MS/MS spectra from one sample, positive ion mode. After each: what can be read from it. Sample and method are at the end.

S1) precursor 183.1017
High [over 20%]: [93.070 [C7H9+ (C3H6O3 lost)] 95.086 [C7H11+ (C3H4O3 lost)] 97.065 [C6H9O+ (C4H6O2 lost)] 99.044 [C5H7O2+ (C5H8O lost)] 113.964 119.086 [C9H11+ (CH2O2 + H2O lost)] 123.081 [C8H11O+ (C2H4O2 lost)] 125.060 [C7H9O2+ (C3H6O lost)] 131.974 137.096 [C9H13O+ (CH2O2 lost)] 147.081 [C10H11O+ (2 H2O lost)] 155.107 [C9H15O2+ (CO lost)] 165.091 [C10H13O2+ (H2O lost)] 183.102 [C10H15O3+ (precursor)]]
Mid [5 to 20%]: [81.070 [C6H9+] 95.049 [C6H7O+ (C4H8O2 lost)] 105.070 [C8H9+ (C2H6O3 lost)] 109.101 [C8H13+ (C2H2O3 lost)] 127.076 [C7H11O2+ (C3H4O lost)] 141.091 [C8H13O2+ (C2H2O lost)] 141.959 159.969]
Interpretation: Ion C10H15O3+, likely [M+H]+ of C10H14O3; structure open. Retention 207 s.

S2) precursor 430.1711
High [over 20%]: [243.102 257.117 [C16H17O3+] 261.112 [C15H17O4+] 271.097 [C16H15O4+] 285.113 [C17H17O4+] 303.087 [C16H15O6+] 303.123 [C17H19O5+] 313.107 [C18H17O5+] 331.081 [C17H15O7+ (C2H13NO3 lost)] 331.118 [C18H19O6+ (CH9NO4 lost)] 335.114 349.091 [C17H17O8+ (C2H11NO2 lost)] 349.129 [C18H21O7+ (CH7NO3 lost)] 359.112 [C19H19O7+ (H9NO3 lost)] 359.151 367.140 [C18H23O8+ (CH5NO2 lost)] 377.085 377.124 [C19H21O8+ (2 H2O + NH3 lost)] 377.162 395.096 395.138 413.149]
Interpretation: Ion C19H28NO10+, likely [M+NH4]+ of C19H24O10; structure open. Retention 207 s.

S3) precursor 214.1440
High [over 20%]: [99.044 [C5H7O2+] 136.076 [C8H10NO+ (C3H10O2 lost)] 141.055 [C7H9O3+ (C4H11N lost)] 154.086 [C8H12NO2+ (C3H8O lost)] 164.071 196.097 214.143 [C11H20NO3+ (precursor)]]
Mid [5 to 20%]: [98.097 [C6H12N+] 100.112 [C6H14N+] 109.065 [C7H9O+] 137.060 [C8H9O2+ (C3H11NO lost)] 150.091 [C9H12NO+ (C2H8O2 lost)] 151.076 [C9H11O2+ (C2H9NO lost)] 165.055 168.102 [C9H14NO2+ (C2H6O lost)] 169.098 178.086 179.071 182.081 186.067 196.134 [C11H18NO2+ (H2O lost)] 197.081]
Interpretation: Ion C11H20NO3+, likely [M+H]+ of C11H19NO3; structure open. Retention 210 s.

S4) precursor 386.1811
High [over 20%]: [215.106 231.102 241.123 [C16H17O2+] 259.097 [C15H15O4+] 277.107 [C15H17O5+] 287.092 [C16H15O5+ (C2H13NO3 lost)] 287.128 [C17H19O4+ (CH9NO4 lost)] 305.103 [C16H17O6+ (C2H11NO2 lost)] 305.139 [C17H21O5+ (CH7NO3 lost)] 315.123 [C18H19O5+ (H9NO3 lost)] 323.113 [C16H19O7+ (C2H9NO lost)] 333.097 333.134 [C18H21O6+ (2 H2O + NH3 lost)] 351.108 351.145 [C18H23O7+ (H2O + NH3 lost)] 369.115 369.156 [C18H25O8+ (NH3 lost)]]
Mid [5 to 20%]: [227.107 [C15H15O2+] 259.132 [C16H19O3+] 315.087 323.150 [C17H23O6+ (CH5NO2 lost)] 368.134]
Interpretation: Ion C18H28NO8+, likely [M+NH4]+ of C18H24O8; structure open. Retention 212 s.

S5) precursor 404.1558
High [over 20%]: [87.044 [C4H7O2+] 189.091 [C12H13O2+] 217.086 [C13H13O3+] 231.102 [C14H15O3+] 245.080 [C14H13O4+] 259.097 [C15H15O4+] 263.090 277.108 [C15H17O5+] 287.092 [C16H15O5+] 287.127 291.087 [C15H15O6+] 305.102 [C16H17O6+ (CH9NO4 lost)] 305.138 323.113 [C16H19O7+ (CH7NO3 lost)] 333.096 [C17H17O7+ (H9NO3 lost)] 333.134 341.121 351.107 [C17H19O8+ (2 H2O + NH3 lost)] 351.144 369.117 369.155 387.128 [C17H23O10+ (NH3 lost)]]
Interpretation: Ion C17H26NO10+, likely [M+NH4]+ of C17H22O10; structure open. Retention 212 s.

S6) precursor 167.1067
High [over 20%]: [79.055 [C6H7+ (C4H8O2 lost)] 81.070 [C6H9+ (C4H6O2 lost)] 84.960 85.065 [C5H9O+ (C5H6O lost)] 107.086 [C8H11+ (C2H4O2 lost)] 109.065 [C7H9O+ (C3H6O lost)] 121.101 [C9H13+ (CH2O2 lost)] 125.096 [C8H13O+ (C2H2O lost)] 131.086 [C10H11+ (2 H2O lost)] 149.096 [C10H13O+ (H2O lost)] 167.107 [C10H15O2+ (precursor)]]
Mid [5 to 20%]: [91.054 [C7H7+ (C3H8O2 lost)] 93.070 [C7H9+ (C3H6O2 lost)] 95.086 [C7H11+ (C3H4O2 lost)] 97.065 [C6H9O+ (C4H6O lost)] 97.101 [C7H13+ (C3H2O2 lost)] 102.970 105.070 [C8H9+ (C2H6O2 lost)] 120.981 123.080 [C8H11O+ (C2H4O lost)] 143.997]
Low [up to 5%]: [139.112]
Interpretation: Ion C10H15O2+, likely [M+H]+ of C10H14O2; structure open. Retention 213 s.

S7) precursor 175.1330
High [over 20%]: [81.070 [C6H9+ (C3H10O3 lost)] 91.054 [C7H7+ (C2H12O3 lost)] 97.065 [C6H9O+ (C3H10O2 lost)] 105.070 [C8H9+ (CH10O3 lost)] 115.076 [C6H11O2+ (C3H8O lost)] 117.091 [C6H13O2+ (C3H6O lost)] 147.081 151.938]
Mid [5 to 20%]: [75.044 [C3H7O2+] 79.054 [C6H7+ (C3H12O3 lost)] 85.029 [C4H5O2+ (C5H14O lost)] 95.085 [C7H11+ (C2H8O3 lost)] 99.044 99.081 [C6H11O+ (C3H8O2 lost)] 101.060 [C5H9O2+ (C4H10O lost)] 112.045 119.050 129.070 133.065 133.928]
Interpretation: Ion C9H19O3+, likely [M+H]+ of C9H18O3; structure open. Retention 214 s.
Candidates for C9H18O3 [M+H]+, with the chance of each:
0.23 1-prop-2-enoxy-3-propoxypropan-2-ol, C=CCOCC(O)COCCC
0.77 something else

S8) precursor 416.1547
High [over 20%]: [229.123 [C15H17O2+] 261.112 [C15H17O4+] 271.098 289.108 [C16H17O5+] 299.092 [C17H15O5+] 307.118 [C16H19O6+] 317.102 [C17H17O6+ (CH9NO4 lost)] 317.139 321.097 [C16H17O7+ (C2H9NO3 lost)] 335.113 [C17H19O7+ (CH7NO3 lost)] 335.150 345.101 345.130 353.124 [C17H21O8+ (CH5NO2 lost)] 363.107 [C18H19O8+ (2 H2O + NH3 lost)] 363.145 381.117 381.156 399.124]
Mid [5 to 20%]: [245.118 [C15H17O3+] 271.131 273.112 [C16H17O4+]]
Interpretation: Ion C18H26NO10+, likely [M+NH4]+ of C18H22O10; structure open. Retention 216 s.

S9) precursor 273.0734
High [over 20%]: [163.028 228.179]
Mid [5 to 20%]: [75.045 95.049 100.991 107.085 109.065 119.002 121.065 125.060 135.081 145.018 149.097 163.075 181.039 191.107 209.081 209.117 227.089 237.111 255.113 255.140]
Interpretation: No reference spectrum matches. No confident formula. Low-mass fragments fit 149.097 C10H13O+, 135.081 C9H11O+, 125.060 C7H9O2+, 121.065 C8H9O+, 109.065 C7H9O+, 107.085 C8H11+, 95.049 C6H7O+, 75.045 C3H7O2+. Retention 217 s.

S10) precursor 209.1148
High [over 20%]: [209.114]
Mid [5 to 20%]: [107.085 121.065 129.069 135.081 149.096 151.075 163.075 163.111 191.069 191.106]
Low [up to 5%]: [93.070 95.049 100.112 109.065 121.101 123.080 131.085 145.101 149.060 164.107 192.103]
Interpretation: Composition C10H18NaO3+; not identified further. Another ion of the same compound would help confirm this. Retention 219 s.

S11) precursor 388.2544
High [over 20%]: [89.060 [C4H9O2+] 133.086 [C6H13O3+] 371.228 [C16H35O9+ (NH3 lost)]]
Mid [5 to 20%]: [177.112 [C8H17O4+]]
Low [up to 5%]: [87.044 [C4H7O2+] 221.138 283.176 289.107 307.118 327.202 335.113 353.124 371.134]
Interpretation: [M+NH4]+ of C16H34O9; best candidate, uncertain: Octaethylene glycol, OCCOCCOCCOCCOCCOCCOCCOCCO. Retention 219 s.
Candidates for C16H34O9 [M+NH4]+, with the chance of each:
0.61 Octaethylene glycol, OCCOCCOCCOCCOCCOCCOCCOCCO
0.39 something else

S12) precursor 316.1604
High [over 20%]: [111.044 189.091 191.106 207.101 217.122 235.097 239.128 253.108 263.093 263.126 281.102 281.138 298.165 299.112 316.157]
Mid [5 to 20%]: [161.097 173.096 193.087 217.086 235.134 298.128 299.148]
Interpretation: Ion formula probably C11H26NO9+. Another ion of the same compound would help confirm this. Some main peaks are unassigned, so the spectrum may be mixed. Retention 220 s.

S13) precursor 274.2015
High [over 20%]: [95.049 [C6H7O+] 99.044 [C5H7O2+] 153.091 211.133 [C12H19O3+ (C2H9NO lost)]]
Mid [5 to 20%]: [109.065 [C7H9O+] 135.081 [C9H11O+] 151.112 169.123 [C10H17O2+] 193.123 [C12H17O2+ (C2H11NO2 lost)] 229.144 [C12H21O4+ (C2H7N lost)] 239.091]
Low [up to 5%]: [95.086 [C7H11+] 133.101 165.102 175.111 179.069 193.085 211.096 221.116 239.127 257.100 274.202 [C14H28NO4+ (precursor)]]
Interpretation: Composition C14H28NO4+; not identified further. This scan alone may not settle the call. Retention 222 s.

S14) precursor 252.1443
High [over 20%]: [111.044 [C6H7O2+] 155.070 [C8H11O3+ (C2H11NO3 lost)] 173.081 [C8H13O4+ (C2H9NO2 lost)] 217.107 [C10H17O5+ (H2O + NH3 lost)]]
Mid [5 to 20%]: [83.049 [C5H7O+] 101.060 [C5H9O2+] 129.055 [C6H9O3+] 147.065 [C6H11O4+] 199.097 [C10H15O4+ (2 H2O + NH3 lost)]]
Low [up to 5%]: [89.060 [C4H9O2+] 107.070 234.112 235.118]
Interpretation: [M+NH4]+ of C10H18O6; best candidate, uncertain: 6-[2-(2-hydroxyethoxy)ethoxy]-6-oxohexanoic acid, O=C(O)CCCCC(=O)OCCOCCO. Retention 223 s.
Candidates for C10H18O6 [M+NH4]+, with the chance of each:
0.64 6-[2-(2-hydroxyethoxy)ethoxy]-6-oxohexanoic acid, O=C(O)CCCCC(=O)OCCOCCO
0.15 bis(2-hydroxyethyl) hexanedioate, O=C(CCCCC(=O)OCCO)OCCO
0.21 something else

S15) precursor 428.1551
High [over 20%]: [227.106 [C15H15O2+] 241.123 [C16H17O2+] 285.114 301.107 [C17H17O5+] 301.144 [C18H21O4+] 311.128 319.118 [C17H19O6+] 329.102 [C18H17O6+ (CH9NO4 lost)] 329.139 347.113 [C18H19O7+ (CH7NO3 lost)] 347.150 357.134 365.122 375.107 [C19H19O8+ (2 H2O + NH3 lost)] 375.145 393.113 393.156 411.123 411.171]
Mid [5 to 20%]: [255.102 [C16H15O3+] 311.091 [C18H15O5+] 357.097 [C19H17O7+ (H9NO3 lost)]]
Interpretation: Ion C19H26NO10+, likely [M+NH4]+ of C19H22O10; structure open. Retention 225 s.

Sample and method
Source given for the study: environmental samples
MS platform: Q Exactive
Setting: coral reef
Material: reef water dissolved organic matter
Data set: Moorea2021 Diel PearlJam Recharge
